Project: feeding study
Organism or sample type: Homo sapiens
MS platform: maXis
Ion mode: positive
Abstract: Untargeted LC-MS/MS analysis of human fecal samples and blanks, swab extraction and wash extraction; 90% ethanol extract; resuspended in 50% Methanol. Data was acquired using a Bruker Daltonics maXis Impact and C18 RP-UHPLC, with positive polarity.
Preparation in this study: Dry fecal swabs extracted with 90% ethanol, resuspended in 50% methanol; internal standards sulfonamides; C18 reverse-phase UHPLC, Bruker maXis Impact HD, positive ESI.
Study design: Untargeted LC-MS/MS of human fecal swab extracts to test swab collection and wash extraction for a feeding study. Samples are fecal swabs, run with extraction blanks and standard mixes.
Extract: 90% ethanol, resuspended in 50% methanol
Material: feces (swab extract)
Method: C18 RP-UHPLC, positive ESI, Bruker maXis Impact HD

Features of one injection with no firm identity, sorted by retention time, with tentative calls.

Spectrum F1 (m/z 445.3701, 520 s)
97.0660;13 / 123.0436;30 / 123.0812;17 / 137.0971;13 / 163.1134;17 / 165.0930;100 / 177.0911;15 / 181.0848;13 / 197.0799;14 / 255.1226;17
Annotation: Ion formula C29H49O3+; adduct and structure open. A better scan would help confirm this. Some main peaks are unassigned, so the spectrum may be mixed.

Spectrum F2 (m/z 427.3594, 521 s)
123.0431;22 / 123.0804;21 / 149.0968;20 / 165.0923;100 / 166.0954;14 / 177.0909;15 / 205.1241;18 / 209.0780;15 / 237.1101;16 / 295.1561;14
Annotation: Tentative composition C29H47O2+. A better scan would help confirm this. Estimated probability 0.87.
Peak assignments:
123.0431 C7H7O2+
123.0804 C8H11O+
149.0968 C10H13O+
165.0923 C10H13O2+
177.0909 C11H13O2+
Chance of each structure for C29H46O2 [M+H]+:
CC(C)=CCCC(C)=CCCC(C)CCCC1(C)CCc2c(C)c(O)c(C)c(C)c2O1 0.37
CC(C)=CCCC(C)=CCCC(C)=CCCC(C)CCc1c(C)c(O)c(C)c(C)c1O 0.03
something else 0.60

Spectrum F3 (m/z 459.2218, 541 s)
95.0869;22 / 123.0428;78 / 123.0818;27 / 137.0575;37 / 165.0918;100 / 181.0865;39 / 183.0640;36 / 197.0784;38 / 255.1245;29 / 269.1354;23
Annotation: Unassigned.

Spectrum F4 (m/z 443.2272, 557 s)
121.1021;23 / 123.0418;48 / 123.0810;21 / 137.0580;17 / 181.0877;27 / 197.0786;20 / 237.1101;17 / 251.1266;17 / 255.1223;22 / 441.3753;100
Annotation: Tentative composition C20H36NaO9+. A better scan would help confirm this. Estimated probability 0.57.
Peak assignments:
121.1021 C9H13+
123.0418 C5H8NaO2+
123.0810 C8H11O+
137.0580 C6H10NaO2+
197.0786 C8H14NaO4+
237.1101 C11H18NaO4+
251.1266 C12H20NaO4+

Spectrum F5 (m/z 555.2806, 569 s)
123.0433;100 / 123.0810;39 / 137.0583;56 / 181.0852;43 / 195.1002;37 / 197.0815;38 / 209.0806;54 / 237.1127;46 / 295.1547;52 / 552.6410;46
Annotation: Not annotated.

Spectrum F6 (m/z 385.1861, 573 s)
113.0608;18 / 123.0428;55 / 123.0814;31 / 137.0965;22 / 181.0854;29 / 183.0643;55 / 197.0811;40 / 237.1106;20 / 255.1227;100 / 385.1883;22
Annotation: By mass alone: 123.0814 C8H11O+, 113.0608 C6H9O2+.

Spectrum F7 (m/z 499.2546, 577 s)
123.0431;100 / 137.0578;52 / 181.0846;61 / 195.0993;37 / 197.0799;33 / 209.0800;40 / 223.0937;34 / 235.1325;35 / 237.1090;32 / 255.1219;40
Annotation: No confident match or formula.

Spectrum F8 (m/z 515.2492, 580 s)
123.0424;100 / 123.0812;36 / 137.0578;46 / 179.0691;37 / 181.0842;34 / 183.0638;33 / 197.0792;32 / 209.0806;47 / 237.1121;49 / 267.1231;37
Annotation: By mass alone: 123.0812 C8H11O+.

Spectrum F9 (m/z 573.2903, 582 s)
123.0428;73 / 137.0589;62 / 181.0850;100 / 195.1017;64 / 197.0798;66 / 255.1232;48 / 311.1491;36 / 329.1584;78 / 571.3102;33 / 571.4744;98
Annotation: No annotation.

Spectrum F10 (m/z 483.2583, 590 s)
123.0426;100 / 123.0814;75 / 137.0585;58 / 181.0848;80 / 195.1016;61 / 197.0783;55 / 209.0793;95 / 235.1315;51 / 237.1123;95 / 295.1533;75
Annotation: By mass alone: 123.0814 C8H11O+.

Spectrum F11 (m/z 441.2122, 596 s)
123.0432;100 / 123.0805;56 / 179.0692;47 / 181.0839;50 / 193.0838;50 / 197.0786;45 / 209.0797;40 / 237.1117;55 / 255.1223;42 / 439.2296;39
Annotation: Tentative composition C20H34NaO9+. A better scan would help confirm this. Estimated probability 0.78.
Peak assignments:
123.0432 C7H7O2+
123.0805 C8H11O+
181.0839 C8H14NaO3+
193.0838 C9H14NaO3+
197.0786 C8H14NaO4+
237.1117 C13H17O4+

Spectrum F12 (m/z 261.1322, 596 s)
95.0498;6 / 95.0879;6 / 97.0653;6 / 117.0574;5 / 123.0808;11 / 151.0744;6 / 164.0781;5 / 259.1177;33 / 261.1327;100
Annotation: Tentative formulas, best first: C12H21O6+, score 0.47. By mass alone: 95.0498 C6H7O+.

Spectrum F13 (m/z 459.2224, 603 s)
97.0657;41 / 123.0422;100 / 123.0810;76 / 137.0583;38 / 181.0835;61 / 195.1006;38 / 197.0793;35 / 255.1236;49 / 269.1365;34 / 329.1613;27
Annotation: Tentative composition C20H36NaO10+. Another ion of the same compound would help confirm this. Estimated probability 0.79.
Peak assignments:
97.0657 C6H9O+
123.0422 C5H8NaO2+
123.0810 C8H11O+
137.0583 C6H10NaO2+
181.0835 C8H14NaO3+
255.1236 C13H19O5+
329.1613 C16H25O7+

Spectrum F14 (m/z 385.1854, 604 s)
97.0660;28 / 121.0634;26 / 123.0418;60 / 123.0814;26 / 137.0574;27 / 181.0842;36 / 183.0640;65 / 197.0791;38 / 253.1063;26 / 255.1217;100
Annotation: Tentative composition C17H30NaO8+. Estimated probability 0.60.
Peak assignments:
97.0660 C6H9O+
121.0634 C6H10NaO+
123.0418 C5H8NaO2+
123.0814 C8H11O+
137.0574 C6H10NaO2+
181.0842 C8H14NaO3+
197.0791 C8H14NaO4+
253.1063 C11H18NaO5+

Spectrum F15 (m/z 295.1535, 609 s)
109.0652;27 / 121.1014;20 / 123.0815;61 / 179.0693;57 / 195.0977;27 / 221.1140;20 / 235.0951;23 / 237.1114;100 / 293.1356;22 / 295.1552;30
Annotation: Tentative composition C14H24NaO5+. A better scan would help confirm this. Estimated probability 0.61.
Peak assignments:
109.0652 C7H9O+
121.1014 C9H13+
123.0815 C8H11O+
179.0693 C8H12NaO3+
195.0977 C9H16NaO3+
221.1140 C11H18NaO3+ (C3H6O2 lost)
235.0951 C11H16NaO4+ (C3H8O lost)

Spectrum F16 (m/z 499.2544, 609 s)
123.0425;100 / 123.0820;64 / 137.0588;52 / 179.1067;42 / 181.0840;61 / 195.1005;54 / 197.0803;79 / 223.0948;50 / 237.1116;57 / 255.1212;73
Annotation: Tentative composition C23H40NaO10+. Estimated probability 0.56.
Peak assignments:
123.0425 C5H8NaO2+
137.0588 C8H9O2+
179.1067 C11H15O2+
181.0840 C8H14NaO3+
197.0803 C10H13O4+

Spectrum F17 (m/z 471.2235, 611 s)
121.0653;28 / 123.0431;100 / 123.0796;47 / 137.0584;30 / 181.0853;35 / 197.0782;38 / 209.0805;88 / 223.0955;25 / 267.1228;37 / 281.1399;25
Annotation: No confident match or formula.

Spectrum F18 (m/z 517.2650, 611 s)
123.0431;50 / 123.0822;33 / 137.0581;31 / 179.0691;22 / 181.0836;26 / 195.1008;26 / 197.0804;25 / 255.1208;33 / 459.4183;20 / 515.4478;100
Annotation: Unknown.

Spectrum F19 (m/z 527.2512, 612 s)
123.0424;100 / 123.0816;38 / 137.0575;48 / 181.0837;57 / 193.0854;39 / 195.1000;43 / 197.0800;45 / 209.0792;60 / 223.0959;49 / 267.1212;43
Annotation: By mass alone: 123.0816 C8H11O+.

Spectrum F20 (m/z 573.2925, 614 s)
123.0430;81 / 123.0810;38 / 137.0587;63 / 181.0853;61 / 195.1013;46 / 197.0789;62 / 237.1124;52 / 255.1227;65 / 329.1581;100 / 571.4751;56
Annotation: Unknown.

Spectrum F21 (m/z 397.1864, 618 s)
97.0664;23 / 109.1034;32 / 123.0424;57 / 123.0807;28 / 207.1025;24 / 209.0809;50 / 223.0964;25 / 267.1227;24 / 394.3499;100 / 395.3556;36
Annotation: C18H30NaO8+; most likely C18H30O8 as [M+Na]+. No structure assigned. A better scan would help confirm this. Estimated probability 0.71.
Peak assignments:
123.0424 C5H8NaO2+
123.0807 C8H11O+
207.1025 C12H15O3+
209.0809 C11H13O4+
223.0964 C12H15O4+
267.1227 C14H19O5+

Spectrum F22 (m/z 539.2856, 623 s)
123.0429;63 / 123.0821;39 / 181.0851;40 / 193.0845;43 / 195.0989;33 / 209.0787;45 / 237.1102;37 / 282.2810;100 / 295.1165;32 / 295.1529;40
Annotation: Unassigned.

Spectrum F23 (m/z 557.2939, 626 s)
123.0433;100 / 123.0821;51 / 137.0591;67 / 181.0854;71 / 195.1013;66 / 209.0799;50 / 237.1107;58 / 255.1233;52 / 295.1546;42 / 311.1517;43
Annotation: No annotation.

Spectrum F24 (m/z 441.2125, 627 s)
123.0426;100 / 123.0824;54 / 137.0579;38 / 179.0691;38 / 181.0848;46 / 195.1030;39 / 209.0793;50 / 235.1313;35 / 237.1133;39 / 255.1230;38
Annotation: C20H34NaO9+; most likely C20H34O9 as [M+Na]+. No structure assigned. A better scan would help confirm this. Estimated probability 0.75.
Peak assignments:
123.0426 C5H8NaO2+
137.0579 C6H10NaO2+
195.1030 C11H15O3+
237.1133 C13H17O4+
255.1230 C13H19O5+

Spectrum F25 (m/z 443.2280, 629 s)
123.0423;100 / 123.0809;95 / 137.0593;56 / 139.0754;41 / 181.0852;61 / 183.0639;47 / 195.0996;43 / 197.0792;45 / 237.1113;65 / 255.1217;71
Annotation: C20H36NaO9+; most likely C20H36O9 as [M+Na]+. No structure assigned. Estimated probability 0.71.
Peak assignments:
123.0423 C5H8NaO2+
123.0809 C8H11O+
137.0593 C8H9O2+
139.0754 C8H11O2+
181.0852 C10H13O3+
195.0996 C9H16NaO3+

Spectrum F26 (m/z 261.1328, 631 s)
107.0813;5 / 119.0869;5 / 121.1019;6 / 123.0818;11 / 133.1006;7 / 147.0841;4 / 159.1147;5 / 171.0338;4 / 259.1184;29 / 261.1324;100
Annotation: By mass alone: 121.1019 C9H13+.

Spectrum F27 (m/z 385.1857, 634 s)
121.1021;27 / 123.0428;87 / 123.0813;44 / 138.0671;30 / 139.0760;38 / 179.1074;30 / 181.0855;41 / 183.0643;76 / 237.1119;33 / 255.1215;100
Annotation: Tentative formulas, best first: C19H29O8+, score 0.69. If right, neutral C19H28O8, [M+H]+. Under C19H29O8+: fragments: 255.1215 C13H19O5+, 237.1119 C13H17O4+, 183.0643 C9H11O4+, 181.0855 C10H13O3+, 179.1074 C11H15O2+, 139.0760 C8H11O2+, 123.0813 C8H11O+, 123.0428 C7H7O2+, 121.1021 C9H13+.

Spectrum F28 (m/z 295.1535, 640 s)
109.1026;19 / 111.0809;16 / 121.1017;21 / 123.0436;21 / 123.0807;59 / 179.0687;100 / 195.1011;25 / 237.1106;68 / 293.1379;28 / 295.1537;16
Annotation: Tentative composition C14H24NaO5+. A better scan would help confirm this. Estimated probability 0.65.
Peak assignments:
111.0809 C7H11O+
121.1017 C9H13+
123.0436 C7H7O2+
123.0807 C8H11O+
179.0687 C8H12NaO3+
195.1011 C11H15O3+
295.1537 C14H24NaO5+ precursor

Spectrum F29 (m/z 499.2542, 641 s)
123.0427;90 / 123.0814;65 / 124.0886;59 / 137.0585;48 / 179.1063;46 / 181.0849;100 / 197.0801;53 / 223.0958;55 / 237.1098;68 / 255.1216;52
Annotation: Tentative composition C23H40NaO10+. Estimated probability 0.56.
Peak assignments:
123.0427 C5H8NaO2+
123.0814 C8H11O+
179.1063 C11H15O2+
197.0801 C10H13O4+
237.1098 C11H18NaO4+

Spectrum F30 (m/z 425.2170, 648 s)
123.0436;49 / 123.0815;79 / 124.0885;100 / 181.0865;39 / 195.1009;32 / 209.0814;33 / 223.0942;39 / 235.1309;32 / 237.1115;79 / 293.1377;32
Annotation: Tentative formulas, best first: C22H33O8+, score 0.65. If right, neutral C22H32O8, [M+H]+. Under C22H33O8+: peaks explained: 293.1377 C16H21O5+, 237.1115 C13H17O4+, 235.1309 C14H19O3+, 209.0814 C11H13O4+, 195.1009 C11H15O3+, 181.0865 C10H13O3+, 123.0815 C8H11O+, 123.0436 C7H7O2+.

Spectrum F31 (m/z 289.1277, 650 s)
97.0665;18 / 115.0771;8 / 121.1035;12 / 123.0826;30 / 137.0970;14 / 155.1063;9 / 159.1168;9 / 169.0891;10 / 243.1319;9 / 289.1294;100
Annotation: By mass alone: 159.1168 C12H15+, 137.0970 C9H13O+.

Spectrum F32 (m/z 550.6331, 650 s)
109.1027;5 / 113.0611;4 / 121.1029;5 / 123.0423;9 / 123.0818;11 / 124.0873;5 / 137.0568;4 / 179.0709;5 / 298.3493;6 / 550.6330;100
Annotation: No confident match or formula.

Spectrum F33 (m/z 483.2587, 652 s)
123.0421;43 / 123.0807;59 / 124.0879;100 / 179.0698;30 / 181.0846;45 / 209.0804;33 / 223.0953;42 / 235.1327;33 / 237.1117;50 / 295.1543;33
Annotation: Unknown.

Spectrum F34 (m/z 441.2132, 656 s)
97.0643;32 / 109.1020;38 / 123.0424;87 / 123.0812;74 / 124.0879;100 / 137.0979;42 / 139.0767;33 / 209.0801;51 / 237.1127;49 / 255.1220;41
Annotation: By mass alone: 123.0812 C8H11O+, 109.1020 C8H13+.
